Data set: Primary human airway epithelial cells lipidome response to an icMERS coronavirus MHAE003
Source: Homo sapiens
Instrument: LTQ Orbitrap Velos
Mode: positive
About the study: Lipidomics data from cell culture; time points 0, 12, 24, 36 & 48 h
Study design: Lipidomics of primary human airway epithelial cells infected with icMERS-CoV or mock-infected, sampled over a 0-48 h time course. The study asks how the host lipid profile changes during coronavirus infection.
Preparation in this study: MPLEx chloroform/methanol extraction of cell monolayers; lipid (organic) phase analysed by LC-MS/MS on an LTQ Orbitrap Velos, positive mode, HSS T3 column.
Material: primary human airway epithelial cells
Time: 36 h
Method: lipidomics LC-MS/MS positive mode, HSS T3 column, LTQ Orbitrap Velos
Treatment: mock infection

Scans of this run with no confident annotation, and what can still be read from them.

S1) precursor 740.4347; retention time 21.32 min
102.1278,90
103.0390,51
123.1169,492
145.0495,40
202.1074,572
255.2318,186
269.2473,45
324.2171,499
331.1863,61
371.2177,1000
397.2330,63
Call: Small ions: 123.1169 C9H15+, 103.0390 C4H7O3+, 102.1278 C6H16N+. Tentative formulas, best first: C35H67NO13P+, score 0.09.

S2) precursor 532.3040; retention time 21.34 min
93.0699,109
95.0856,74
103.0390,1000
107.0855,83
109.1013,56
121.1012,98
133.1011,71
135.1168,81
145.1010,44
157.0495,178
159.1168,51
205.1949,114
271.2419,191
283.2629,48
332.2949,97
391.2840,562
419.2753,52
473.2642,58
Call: Losses from the precursor: C2H8NO4P to 391.2840. Ion formula probably C26H47NO8P+.

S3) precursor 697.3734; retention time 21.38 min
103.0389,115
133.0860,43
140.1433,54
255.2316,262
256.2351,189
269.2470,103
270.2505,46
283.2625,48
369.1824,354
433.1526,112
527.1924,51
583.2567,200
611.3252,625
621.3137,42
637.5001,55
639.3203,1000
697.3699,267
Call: Small ions: 140.1433 C9H18N+, 103.0389 C4H7O3+.

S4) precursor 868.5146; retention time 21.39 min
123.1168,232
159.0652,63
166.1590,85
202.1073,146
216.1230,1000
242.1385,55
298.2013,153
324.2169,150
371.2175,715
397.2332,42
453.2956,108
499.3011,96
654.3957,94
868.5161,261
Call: Small ions: 166.1590 C11H20N+, 123.1168 C9H15+.

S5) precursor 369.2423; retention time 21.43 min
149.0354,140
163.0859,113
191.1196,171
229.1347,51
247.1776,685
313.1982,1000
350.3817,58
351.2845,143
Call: The ion is C24H33O3+. This scan alone may not settle the call. Much of the strong signal is not assigned to this ion.

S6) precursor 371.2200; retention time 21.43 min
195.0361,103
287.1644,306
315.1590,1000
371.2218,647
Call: Losses from the precursor: C4H8 to 315.1590. Ion formula probably C23H31O4+.

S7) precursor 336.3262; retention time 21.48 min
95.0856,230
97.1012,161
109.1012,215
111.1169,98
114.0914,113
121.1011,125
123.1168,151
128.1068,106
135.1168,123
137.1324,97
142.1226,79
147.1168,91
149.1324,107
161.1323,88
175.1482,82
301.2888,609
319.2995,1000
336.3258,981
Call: Losses from the precursor: NH3 to 319.2995, H2O + NH3 to 301.2888. The ion is C22H42NO+.

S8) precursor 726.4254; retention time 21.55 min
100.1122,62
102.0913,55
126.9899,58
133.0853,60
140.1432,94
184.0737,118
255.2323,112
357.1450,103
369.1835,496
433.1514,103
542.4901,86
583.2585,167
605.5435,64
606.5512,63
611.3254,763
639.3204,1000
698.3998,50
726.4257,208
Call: Small ions: 140.1432 C9H18N+, 100.1122 C6H14N+.

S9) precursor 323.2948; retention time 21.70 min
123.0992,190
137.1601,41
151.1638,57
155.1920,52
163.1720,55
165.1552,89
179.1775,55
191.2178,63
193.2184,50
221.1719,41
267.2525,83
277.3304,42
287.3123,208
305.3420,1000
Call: Ion formula probably C21H39O2+. This scan alone may not settle the call. Much of the strong signal is not assigned to this ion.

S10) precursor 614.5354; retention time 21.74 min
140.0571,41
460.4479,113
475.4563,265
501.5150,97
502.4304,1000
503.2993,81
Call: Likely inorganic or metal-containing ion. This scan alone may not settle the call.

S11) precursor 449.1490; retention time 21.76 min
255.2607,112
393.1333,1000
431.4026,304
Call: Ion formula probably C19H31O8P2+. This scan alone may not settle the call. Much of the strong signal is not assigned to this ion.

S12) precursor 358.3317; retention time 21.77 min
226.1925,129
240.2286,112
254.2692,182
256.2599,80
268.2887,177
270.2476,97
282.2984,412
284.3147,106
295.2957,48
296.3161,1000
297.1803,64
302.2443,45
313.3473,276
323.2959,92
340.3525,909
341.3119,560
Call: Ion formula probably C21H44NO3+. This scan alone may not settle the call. Much of the strong signal is not assigned to this ion.

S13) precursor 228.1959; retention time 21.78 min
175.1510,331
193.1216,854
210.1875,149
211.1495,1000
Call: Ion formula probably C13H26NO2+. Much of the strong signal is not assigned to this ion.

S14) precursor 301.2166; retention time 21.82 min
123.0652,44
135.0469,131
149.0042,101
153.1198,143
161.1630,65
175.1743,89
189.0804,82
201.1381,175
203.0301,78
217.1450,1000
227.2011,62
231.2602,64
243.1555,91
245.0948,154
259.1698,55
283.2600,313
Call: The ion is C20H29O2+. This scan alone may not settle the call. Much of the strong signal is not assigned to this ion.

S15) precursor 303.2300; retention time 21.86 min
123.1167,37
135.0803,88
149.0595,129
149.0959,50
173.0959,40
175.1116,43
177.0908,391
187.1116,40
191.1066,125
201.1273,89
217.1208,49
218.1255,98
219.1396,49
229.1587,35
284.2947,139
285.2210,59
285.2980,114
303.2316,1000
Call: Losses from the precursor: H2O to 285.2210. Ion formula probably C20H31O2+.
